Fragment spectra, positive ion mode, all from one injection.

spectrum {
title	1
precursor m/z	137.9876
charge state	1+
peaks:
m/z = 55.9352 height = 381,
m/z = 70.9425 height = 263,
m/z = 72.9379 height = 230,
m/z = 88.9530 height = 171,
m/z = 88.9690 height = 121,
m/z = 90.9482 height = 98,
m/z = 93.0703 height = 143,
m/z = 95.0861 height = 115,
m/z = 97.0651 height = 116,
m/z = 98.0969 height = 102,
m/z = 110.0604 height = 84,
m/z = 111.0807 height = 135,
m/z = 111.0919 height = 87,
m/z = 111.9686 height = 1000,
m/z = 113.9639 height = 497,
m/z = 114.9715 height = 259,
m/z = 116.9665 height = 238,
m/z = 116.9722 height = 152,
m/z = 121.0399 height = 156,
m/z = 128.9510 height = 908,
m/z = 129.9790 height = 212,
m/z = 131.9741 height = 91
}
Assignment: Reads as inorganic or metal-containing ion. RT = 0.8 min

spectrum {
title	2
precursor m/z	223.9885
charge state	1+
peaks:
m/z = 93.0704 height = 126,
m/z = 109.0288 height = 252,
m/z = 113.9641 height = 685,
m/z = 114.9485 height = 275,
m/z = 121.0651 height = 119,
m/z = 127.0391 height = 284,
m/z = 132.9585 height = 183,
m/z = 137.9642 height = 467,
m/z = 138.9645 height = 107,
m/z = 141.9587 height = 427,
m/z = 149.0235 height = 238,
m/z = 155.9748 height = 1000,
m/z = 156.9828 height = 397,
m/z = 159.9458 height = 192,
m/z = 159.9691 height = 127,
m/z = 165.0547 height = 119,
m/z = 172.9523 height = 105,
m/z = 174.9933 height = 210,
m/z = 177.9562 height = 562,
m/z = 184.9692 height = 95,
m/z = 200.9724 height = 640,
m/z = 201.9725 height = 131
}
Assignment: Reads as inorganic or metal-containing ion. RT = 0.8 min

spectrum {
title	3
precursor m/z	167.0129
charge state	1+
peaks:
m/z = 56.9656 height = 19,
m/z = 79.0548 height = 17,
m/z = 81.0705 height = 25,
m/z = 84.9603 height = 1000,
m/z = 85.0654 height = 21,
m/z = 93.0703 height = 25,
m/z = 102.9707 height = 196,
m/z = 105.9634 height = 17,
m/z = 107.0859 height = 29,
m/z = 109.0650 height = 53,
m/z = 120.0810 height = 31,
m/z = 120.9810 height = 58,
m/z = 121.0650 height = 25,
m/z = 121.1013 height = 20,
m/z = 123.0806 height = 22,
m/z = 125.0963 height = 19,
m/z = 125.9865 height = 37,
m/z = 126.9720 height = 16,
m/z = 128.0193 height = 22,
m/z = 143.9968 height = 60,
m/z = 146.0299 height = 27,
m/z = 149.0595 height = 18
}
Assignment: Reads as inorganic or metal-containing ion. RT = 0.8 min

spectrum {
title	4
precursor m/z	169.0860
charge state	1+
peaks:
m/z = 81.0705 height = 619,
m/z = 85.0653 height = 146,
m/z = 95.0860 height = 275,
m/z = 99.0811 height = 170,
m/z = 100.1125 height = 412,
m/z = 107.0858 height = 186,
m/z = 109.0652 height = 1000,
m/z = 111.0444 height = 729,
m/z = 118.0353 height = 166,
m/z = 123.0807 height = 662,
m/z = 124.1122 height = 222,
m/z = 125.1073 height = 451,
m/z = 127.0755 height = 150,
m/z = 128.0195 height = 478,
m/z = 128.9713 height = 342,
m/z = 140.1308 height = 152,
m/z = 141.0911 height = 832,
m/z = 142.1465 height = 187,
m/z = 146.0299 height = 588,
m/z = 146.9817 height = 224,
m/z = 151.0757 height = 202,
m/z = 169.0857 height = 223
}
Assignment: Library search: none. Formula: undetermined. Mass differences fit CO to 141.0911, CH2O2 to 123.0807, C2H4O2 to 109.0652, C2H2O3 to 95.0860. Small ions: 151.0757 C9H11O2+, 141.0911 C8H13O2+, 127.0755 C7H11O2+, 123.0807 C8H11O+, 111.0444 C6H7O2+, 109.0652 C7H9O+, 107.0858 C8H11+, 99.0811 C6H11O+, 95.0860 C7H11+, 85.0653 C5H9O+, 81.0705 C6H9+. RT = 0.9 min

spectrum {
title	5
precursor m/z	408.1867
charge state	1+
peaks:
m/z = 73.1037 height = 10,
m/z = 85.0290 height = 29,
m/z = 91.8889 height = 14,
m/z = 129.1285 height = 10,
m/z = 161.0598 height = 10,
m/z = 167.0703 height = 1000 ion = C9H11O3+,
m/z = 168.0737 height = 105,
m/z = 193.0859 height = 62 ion = C11H13O3+,
m/z = 211.0966 height = 134 ion = C11H15O4+,
m/z = 212.1003 height = 22,
m/z = 229.1069 height = 81 ion = C11H17O5+,
m/z = 270.2677 height = 10,
m/z = 333.2825 height = 14,
m/z = 375.1530 height = 11,
m/z = 398.3212 height = 12
}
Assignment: [M+NH4]+ of C17H26O10; a weak lead is COc1cc(CC(O)CO)cc(OC)c1OC1OC(CO)C(O)C(O)C1O or something close to it. RT = 0.8 min.
Ranked candidates for C17H26O10 [M+NH4]+: COc1cc(CC(O)CO)cc(OC)c1OC1OC(CO)C(O)C(O)C1O, p=53%; Todatriol glucoside, COc1cc(CC(O)COC2OC(CO)C(O)C(O)C2O)cc(O)c1OC, p=10%; COc1cc(CC(O)COC2OC(CO)C(O)C(O)C2O)cc(OC)c1O, p=6%; not listed, p=31%

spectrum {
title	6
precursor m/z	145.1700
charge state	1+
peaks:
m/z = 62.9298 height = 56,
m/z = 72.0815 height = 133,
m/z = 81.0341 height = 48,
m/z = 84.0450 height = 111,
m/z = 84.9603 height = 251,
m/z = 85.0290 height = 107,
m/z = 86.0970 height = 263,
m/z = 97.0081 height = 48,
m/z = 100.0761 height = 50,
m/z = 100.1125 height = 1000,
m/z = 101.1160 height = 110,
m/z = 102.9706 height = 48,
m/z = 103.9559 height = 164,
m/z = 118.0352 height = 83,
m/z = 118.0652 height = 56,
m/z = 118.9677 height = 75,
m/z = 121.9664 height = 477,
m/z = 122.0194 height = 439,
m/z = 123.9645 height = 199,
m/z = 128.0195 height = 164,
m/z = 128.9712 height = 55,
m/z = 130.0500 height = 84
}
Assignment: Ion C8H21N2+, likely [M+H]+ of C8H20N2; structure open. Some main peaks are unassigned, so the spectrum may be mixed. RT = 0.8 min

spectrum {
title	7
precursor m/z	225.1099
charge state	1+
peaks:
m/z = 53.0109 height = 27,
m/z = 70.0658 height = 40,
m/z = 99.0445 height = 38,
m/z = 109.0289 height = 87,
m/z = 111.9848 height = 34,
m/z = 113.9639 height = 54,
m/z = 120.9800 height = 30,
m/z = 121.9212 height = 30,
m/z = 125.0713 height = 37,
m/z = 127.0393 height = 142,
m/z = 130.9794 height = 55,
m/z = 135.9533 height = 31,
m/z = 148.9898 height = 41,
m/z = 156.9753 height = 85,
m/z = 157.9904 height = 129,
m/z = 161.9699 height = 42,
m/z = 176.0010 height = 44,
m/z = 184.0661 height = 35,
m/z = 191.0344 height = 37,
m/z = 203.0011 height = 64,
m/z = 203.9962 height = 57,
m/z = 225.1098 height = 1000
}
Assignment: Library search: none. Formula: undetermined. Small ions: 99.0445 C5H7O2+. RT = 0.8 min

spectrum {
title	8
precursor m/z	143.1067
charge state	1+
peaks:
m/z = 55.0551 height = 165 ion = C4H7+ (C4H8O2 lost),
m/z = 57.0707 height = 131 ion = C4H9+ (C4H6O2 lost),
m/z = 69.0342 height = 96 ion = C4H5O+ (C4H10O lost),
m/z = 71.0499 height = 1000 ion = C4H7O+ (C4H8O lost),
m/z = 72.0532 height = 50,
m/z = 73.0655 height = 135 ion = C4H9O+ (C4H6O lost),
m/z = 81.0705 height = 66 ion = C6H9+ (C2H6O2 lost),
m/z = 83.0498 height = 95 ion = C5H7O+ (C3H8O lost),
m/z = 83.0861 height = 121 ion = C6H11+ (C2H4O2 lost),
m/z = 84.9603 height = 428,
m/z = 85.0654 height = 525 ion = C5H9O+ (C3H6O lost),
m/z = 97.1016 height = 251 ion = C7H13+ (CH2O2 lost),
m/z = 100.1125 height = 89,
m/z = 102.9707 height = 71,
m/z = 107.0859 height = 618 ion = C8H11+ (2 H2O lost),
m/z = 108.0892 height = 67,
m/z = 114.1154 height = 200,
m/z = 120.0238 height = 100,
m/z = 121.9663 height = 49,
m/z = 125.0963 height = 423 ion = C8H13O+ (H2O lost),
m/z = 126.0996 height = 45,
m/z = 143.1067 height = 189 ion = C8H15O2+ (precursor)
}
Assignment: Ion C8H15O2+, likely [M+H]+ of C8H14O2; structure open. RT = 0.9 min

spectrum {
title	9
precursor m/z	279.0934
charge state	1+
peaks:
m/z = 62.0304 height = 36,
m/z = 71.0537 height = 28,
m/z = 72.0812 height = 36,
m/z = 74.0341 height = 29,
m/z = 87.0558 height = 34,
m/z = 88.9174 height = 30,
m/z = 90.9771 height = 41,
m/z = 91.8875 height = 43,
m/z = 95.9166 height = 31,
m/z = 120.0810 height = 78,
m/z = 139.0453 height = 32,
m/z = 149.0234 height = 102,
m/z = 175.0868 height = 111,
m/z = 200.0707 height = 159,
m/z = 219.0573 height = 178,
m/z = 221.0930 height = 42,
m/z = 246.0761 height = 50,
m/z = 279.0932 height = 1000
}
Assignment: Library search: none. Formula: undetermined. Small ions: 120.0810 C8H10N+, 87.0558 C3H7N2O+, 72.0812 C4H10N+. Often a marker: 120.0810 (phenylalanine immonium); isomers are possible. RT = 0.9 min

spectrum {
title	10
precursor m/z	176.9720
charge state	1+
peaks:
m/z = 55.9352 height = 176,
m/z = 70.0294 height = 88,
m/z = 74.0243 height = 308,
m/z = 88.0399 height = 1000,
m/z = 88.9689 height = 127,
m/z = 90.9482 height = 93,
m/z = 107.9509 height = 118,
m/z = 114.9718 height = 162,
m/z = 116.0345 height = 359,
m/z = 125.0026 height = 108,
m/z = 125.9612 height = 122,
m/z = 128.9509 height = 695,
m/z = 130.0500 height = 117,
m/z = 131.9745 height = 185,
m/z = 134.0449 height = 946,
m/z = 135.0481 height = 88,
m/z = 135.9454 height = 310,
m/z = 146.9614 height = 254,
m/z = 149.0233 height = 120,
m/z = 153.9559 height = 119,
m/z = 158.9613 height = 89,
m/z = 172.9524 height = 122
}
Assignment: Reads as inorganic or metal-containing ion. RT = 0.8 min

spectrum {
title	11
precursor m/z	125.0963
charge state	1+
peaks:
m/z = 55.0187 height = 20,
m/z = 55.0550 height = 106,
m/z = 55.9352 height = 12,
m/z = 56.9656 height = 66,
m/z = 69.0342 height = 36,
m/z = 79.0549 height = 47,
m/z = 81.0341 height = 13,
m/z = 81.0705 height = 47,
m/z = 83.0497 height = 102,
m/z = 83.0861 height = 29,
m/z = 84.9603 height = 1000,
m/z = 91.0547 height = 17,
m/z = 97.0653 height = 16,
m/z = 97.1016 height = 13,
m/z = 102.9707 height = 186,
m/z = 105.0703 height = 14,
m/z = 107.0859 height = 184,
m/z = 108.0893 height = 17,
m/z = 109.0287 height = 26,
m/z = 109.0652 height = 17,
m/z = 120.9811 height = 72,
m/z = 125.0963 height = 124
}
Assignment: Ion C8H13O+, likely [M+H]+ of C8H12O; structure open. Some main peaks are unassigned, so the spectrum may be mixed. RT = 0.9 min

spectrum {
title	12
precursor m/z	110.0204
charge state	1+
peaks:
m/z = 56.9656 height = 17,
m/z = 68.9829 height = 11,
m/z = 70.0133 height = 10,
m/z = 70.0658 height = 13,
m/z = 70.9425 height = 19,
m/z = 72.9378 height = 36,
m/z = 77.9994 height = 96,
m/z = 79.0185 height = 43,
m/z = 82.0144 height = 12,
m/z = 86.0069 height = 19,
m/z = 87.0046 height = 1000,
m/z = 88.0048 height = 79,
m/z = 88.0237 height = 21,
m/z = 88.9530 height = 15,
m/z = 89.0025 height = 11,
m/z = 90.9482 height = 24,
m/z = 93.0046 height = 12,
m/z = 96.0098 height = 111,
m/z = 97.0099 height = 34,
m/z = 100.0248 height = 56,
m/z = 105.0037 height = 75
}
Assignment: Probably not a sample metabolite as such: magnesium adduct ion, MgC2H4N3O+. This scan alone may not settle the call. RT = 0.8 min

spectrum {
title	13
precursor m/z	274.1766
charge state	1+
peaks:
m/z = 61.0404 height = 120,
m/z = 68.9399 height = 53,
m/z = 123.0808 height = 83 ion = C8H11O+,
m/z = 128.0318 height = 71,
m/z = 151.0753 height = 475 ion = C9H11O2+,
m/z = 152.0785 height = 68,
m/z = 169.0860 height = 1000 ion = C9H13O3+,
m/z = 170.0892 height = 138,
m/z = 172.9523 height = 73,
m/z = 223.0979 height = 93,
m/z = 229.1180 height = 357 ion = C10H17N2O4+ (C2H7N lost),
m/z = 229.9276 height = 150,
m/z = 230.1237 height = 62,
m/z = 251.8854 height = 80,
m/z = 252.9437 height = 83,
m/z = 269.8171 height = 65
}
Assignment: Tentative composition C12H24N3O4+. This scan alone may not settle the call. RT = 0.9 min

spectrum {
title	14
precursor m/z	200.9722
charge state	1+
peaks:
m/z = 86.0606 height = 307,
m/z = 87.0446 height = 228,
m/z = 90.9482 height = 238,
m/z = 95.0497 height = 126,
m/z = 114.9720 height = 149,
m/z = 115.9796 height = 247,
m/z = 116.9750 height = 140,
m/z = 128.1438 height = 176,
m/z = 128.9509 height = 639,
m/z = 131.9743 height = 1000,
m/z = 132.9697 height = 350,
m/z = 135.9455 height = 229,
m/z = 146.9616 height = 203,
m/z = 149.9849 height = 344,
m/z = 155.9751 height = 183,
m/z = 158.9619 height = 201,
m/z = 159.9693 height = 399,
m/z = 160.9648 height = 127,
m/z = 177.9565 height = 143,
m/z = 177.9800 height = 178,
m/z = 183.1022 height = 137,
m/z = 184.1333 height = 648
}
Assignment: Probably not a sample metabolite as such: iron adduct ion, FeC5H7NO4+. RT = 0.8 min

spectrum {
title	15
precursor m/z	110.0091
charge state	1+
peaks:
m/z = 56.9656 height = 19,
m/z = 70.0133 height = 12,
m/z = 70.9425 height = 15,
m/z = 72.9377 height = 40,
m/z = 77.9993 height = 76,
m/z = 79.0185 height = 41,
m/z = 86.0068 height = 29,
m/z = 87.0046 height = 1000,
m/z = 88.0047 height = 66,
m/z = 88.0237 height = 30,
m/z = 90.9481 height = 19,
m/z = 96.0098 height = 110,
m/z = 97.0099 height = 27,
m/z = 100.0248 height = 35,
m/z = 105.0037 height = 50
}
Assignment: Probably not a sample metabolite as such: magnesium adduct ion, MgC3H4NO2+. RT = 0.8 min

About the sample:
Source: Homo sapiens
Instrument: Q Exactive
Study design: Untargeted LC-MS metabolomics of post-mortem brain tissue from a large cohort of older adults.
Run details: material: brain tissue
Title: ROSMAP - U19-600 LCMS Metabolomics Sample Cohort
